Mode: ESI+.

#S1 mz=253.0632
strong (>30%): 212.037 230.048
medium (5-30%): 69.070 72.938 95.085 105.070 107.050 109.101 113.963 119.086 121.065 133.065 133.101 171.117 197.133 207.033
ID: Likely iron adduct ion: FeC10H17N2O2+. RT 3.6 min.

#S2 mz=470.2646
strong (>30%): 345.181 [C19H25N2O4+] 470.265 [precursor]
medium (5-30%): 55.055 [C4H7+] 83.086 [C6H11+] 126.091 [C7H12NO+] 166.086 [C9H12NO2+] 178.086 [C10H12NO2+] 180.102 [C10H14NO2+] 285.160 [C17H21N2O2+] 301.155 [C17H21N2O3+] 345.146 [C18H21N2O5+] 346.184
weak (<5%): 124.076 152.071 [C8H10NO2+] 327.169 344.173
ID: Best ion formula, uncertain: C26H36N3O5+. May be an in-source fragment. RT 3.6 min.

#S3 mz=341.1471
strong (>30%): 83.086 [C6H11+] 126.091 [C7H12NO+] 217.071 [C10H12NNaO3+•] 341.148 [precursor]
medium (5-30%): 55.055 [C4H7+] 56.986 91.911 127.095 128.071 [C6H10NO2+] 135.081 [C9H11O+] 147.117 [C11H15+] 196.830 322.203
ID: Best ion formula, uncertain: C17H22N2NaO4+. A better scan would help confirm this. RT 3.7 min.

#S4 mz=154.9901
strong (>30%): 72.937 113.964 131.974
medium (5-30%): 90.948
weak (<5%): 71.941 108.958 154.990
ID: Likely inorganic or metal-containing ion. RT 3.7 min.

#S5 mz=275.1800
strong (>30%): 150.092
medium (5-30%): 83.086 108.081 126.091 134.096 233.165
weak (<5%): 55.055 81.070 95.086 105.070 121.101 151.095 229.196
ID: Low-mass fragments fit 126.091 C7H12NO+, 83.086 C6H11+. RT 3.7 min.

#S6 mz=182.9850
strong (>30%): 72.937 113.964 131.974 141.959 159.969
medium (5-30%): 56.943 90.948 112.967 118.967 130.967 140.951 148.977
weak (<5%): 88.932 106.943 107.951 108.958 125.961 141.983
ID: Likely inorganic or metal-containing ion. RT 3.7 min.

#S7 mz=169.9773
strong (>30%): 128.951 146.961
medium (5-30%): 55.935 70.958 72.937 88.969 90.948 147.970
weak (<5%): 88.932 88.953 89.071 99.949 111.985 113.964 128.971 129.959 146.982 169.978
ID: Likely inorganic or metal-containing ion. RT 3.7 min.

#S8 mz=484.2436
strong (>30%): 359.161 [C19H23N2O5+]
medium (5-30%): 360.164 484.240 [precursor]
weak (<5%): 89.060 341.151 349.237 359.116 436.392
ID: Best ion formula, uncertain: C26H34N3O6+. RT 3.7 min.

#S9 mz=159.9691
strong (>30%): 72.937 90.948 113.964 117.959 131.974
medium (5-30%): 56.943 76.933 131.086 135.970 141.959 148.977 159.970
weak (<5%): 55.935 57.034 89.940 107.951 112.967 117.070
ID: Likely inorganic or metal-containing ion. RT 3.7 min.

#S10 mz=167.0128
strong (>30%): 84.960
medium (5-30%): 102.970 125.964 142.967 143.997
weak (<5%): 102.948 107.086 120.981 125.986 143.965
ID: Likely inorganic or metal-containing ion. RT 3.8 min.

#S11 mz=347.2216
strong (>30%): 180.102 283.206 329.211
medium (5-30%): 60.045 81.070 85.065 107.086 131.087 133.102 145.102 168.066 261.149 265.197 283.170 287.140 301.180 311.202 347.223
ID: The ion is C21H31O4+. RT 3.8 min.

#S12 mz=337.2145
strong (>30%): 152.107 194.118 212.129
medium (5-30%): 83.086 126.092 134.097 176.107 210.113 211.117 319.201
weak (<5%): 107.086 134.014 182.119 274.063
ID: The ion is C21H30NaO2+. This ion alone may not settle the call. Some main peaks are unassigned, so the spectrum may be mixed. RT 3.8 min.

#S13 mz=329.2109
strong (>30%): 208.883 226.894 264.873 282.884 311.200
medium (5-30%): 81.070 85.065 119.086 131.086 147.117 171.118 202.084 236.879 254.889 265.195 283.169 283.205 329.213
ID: Best ion formula, uncertain: C21H29O3+. Some main peaks are unassigned, so the spectrum may be mixed. RT 3.8 min.

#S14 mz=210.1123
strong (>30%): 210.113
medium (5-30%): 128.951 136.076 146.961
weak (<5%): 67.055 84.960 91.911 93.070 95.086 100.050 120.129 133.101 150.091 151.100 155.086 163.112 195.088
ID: The ion is C11H16NO3+. A better scan would help confirm this. RT 3.8 min.

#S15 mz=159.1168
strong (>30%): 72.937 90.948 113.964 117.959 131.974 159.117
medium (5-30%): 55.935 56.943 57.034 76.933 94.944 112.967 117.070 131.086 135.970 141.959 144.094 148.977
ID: The ion is C12H15+. A better scan would help confirm this. Some main peaks are unassigned, so the spectrum may be mixed. RT 3.8 min.

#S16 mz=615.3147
strong (>30%): 190.084 [C9H13NNaO2+] 202.084 [C10H13NNaO2+]
medium (5-30%): 146.058 [C7H9NNaO+] 148.074 [C7H11NNaO+] 313.152 315.169 [C16H24N2NaO3+] 325.154 327.169 [C17H24N2NaO3+] 490.235 492.249 615.313 [precursor]
weak (<5%): 158.095 [C9H13NNa+] 188.070 236.799 279.150 365.152 [C24H22NaO2+] 491.236
ID: [M+Na]+ of C33H44N4O6; best candidate, uncertain: Urobilinogen, CCC1=C(C)C(Cc2[nH]c(Cc3[nH]c(CC4NC(=O)C(C)=C4CC)c(C)c3CCC(=O)O)c(CCC(=O)O)c2C)NC1=O. Likely class: Tetrapyrroles and derivatives. RT 3.8 min.
Chance of each structure for C33H44N4O6 [M+Na]+: Urobilinogen, CCC1=C(C)C(Cc2[nH]c(Cc3[nH]c(CC4NC(=O)C(C)=C4CC)c(C)c3CCC(=O)O)c(CCC(=O)O)c2C)NC1=O: 68%; CCC1=C(C)C(Cc2[nH]c(Cc3[nH]c(CC4NC(=O)C(CC)=C4C)c(C)c3CCC(=O)O)c(CCC(=O)O)c2C)NC1=O: 8%; something else: 24%

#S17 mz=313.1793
strong (>30%): 211.111 [C15H15O+] 267.174 [C19H23O+]
medium (5-30%): 55.055 [C4H7+] 81.070 [C6H9+] 83.086 [C6H11+] 84.960 95.085 [C7H11+] 126.091 173.096 [C12H13O+] 174.900 192.911 209.133 [C16H17+] 248.900 249.165 [C19H21+] 266.911 267.144 268.178 313.179 [precursor]
ID: The ion is C20H25O3+. A better scan would help confirm this. RT 3.8 min.

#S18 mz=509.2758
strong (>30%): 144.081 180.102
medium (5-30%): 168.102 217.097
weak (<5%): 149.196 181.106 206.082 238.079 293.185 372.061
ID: Low-mass fragments fit 144.081 C10H10N+. Candidate ion formulas, none certain: C28H37N4O5+ 0.15. RT 3.9 min.

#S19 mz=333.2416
strong (>30%): 333.242 [precursor]
medium (5-30%): 81.070 [C6H9+] 95.085 [C7H11+] 105.070 [C8H9+] 107.085 [C8H11+] 119.085 [C9H11+] 131.086 [C10H11+] 133.101 [C10H13+] 145.101 [C11H13+] 147.117 [C11H15+] 159.116 [C12H15+] 171.116 [C13H15+] 257.165 269.190 [C19H25O+] 287.199 297.220 315.157 315.195
ID: Ion C21H33O3+, likely [M+H]+ of C21H32O3; structure open. RT 3.9 min.
Chance of each structure for C21H32O3 [M+H]+: Alfaxalone, CC(=O)C1CCC2C3CCC4CC(O)CCC4(C)C3C(=O)CC12C: 27%; 5beta-dihydrodeoxycorticosterone, CC12CCC(=O)CC1CCC1C2CCC2(C)C(C(=O)CO)CCC12: 9%; C#CC1(O)CCC2C3CCC4CC(O)C(O)CC4(C)C3CCC21C: 8%; C#CC1(O)CCC2C3C(O)CC4CC(O)CCC4(C)C3CCC21C: 4%; C#CC1(O)CCC2C3CC(O)C4CC(O)CCC4(C)C3CCC21C (in silico): 3%; something else: 49%

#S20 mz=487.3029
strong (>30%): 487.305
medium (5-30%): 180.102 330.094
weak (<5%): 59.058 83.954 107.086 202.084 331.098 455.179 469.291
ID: Best ion formula, uncertain: C27H44NaO6+. A better scan would help confirm this. RT 3.9 min.

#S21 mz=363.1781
strong (>30%): 126.022 363.178 [precursor]
medium (5-30%): 81.070 [C6H9+] 95.085 [C7H11+] 109.101 [C8H13+] 121.101 [C9H13+] 134.072 [C9H10O+•] 220.097 288.172 [C18H24O3+•]
weak (<5%): 55.055 [C4H7+] 93.070 [C7H9+] 105.070 [C8H9+] 155.061 159.117 [C12H15+] 327.232 345.208
ID: Best ion formula, uncertain: C18H28NaO6+. This ion alone may not settle the call. RT 4.0 min.

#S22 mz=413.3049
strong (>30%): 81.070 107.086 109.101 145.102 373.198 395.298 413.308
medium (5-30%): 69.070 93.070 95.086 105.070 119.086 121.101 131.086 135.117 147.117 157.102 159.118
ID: Low-mass fragments fit 159.118 C12H15+, 157.102 C12H13+, 147.117 C11H15+, 145.102 C11H13+, 135.117 C10H15+, 131.086 C10H11+, 121.101 C9H13+, 119.086 C9H11+, 109.101 C8H13+, 107.086 C8H11+, 105.070 C8H9+, 95.086 C7H11+, 93.070 C7H9+, 81.070 C6H9+, 69.070 C5H9+. RT 4.0 min.

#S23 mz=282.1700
strong (>30%): 81.070 [C6H9+] 93.070 [C7H9+] 95.086 [C7H11+] 107.086 [C8H11+] 109.102 [C8H13+] 131.085 [C10H11+] 135.116 [C10H15+] 145.101 [C11H13+] 147.117 [C11H15+] 157.101 [C12H13+] 159.117 [C12H15+] 171.118 [C13H15+] 185.133 [C14H17+] 187.148 [C14H19+] 199.148 222.078 225.164 237.164
ID: The ion is C15H24NO4+. RT 4.0 min.

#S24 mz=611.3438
strong (>30%): 180.102 [C10H14NO2+] 303.170 [C17H23N2O3+]
medium (5-30%): 89.060 304.173 344.174 361.179
weak (<5%): 118.875 154.120 166.086 [C9H12NO2+] 181.106 190.801 287.140 306.074 343.167 399.470 468.250 [C26H34N3O5+]
ID: Ion C33H47N4O7+, likely [M+H]+ of C33H46N4O7; structure open. Likely class: Tetrapyrroles and derivatives. A better scan would help confirm this. RT 4.0 min.

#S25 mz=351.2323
strong (>30%): 209.133 [C16H17+] 227.143 [C16H19O+] 269.190 [C19H25O+] 287.201 [C19H27O2+] 303.195 333.206
medium (5-30%): 93.070 [C7H9+] 95.086 [C7H11+] 107.086 [C8H11+] 119.085 [C9H11+] 145.101 [C11H13+] 147.117 [C11H15+] 159.117 [C12H15+] 223.149 [C17H19+] 251.179 [C19H23+] 257.190 [C18H25O+] 285.185 [C19H25O2+] 315.198
ID: The ion is C24H31O2+. May be an in-source fragment. RT 4.0 min.

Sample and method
Source: Rattus norvegicus
Mass spectrometer: Q Exactive
Preparation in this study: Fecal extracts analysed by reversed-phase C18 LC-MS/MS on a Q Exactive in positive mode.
This injection: treatment: control diet; material: feces; setting: normal light-dark cycle
Project: ONR Primary - Rat - fecal
Tags: ONR, Stool, metabolomics, sleep, GNPS
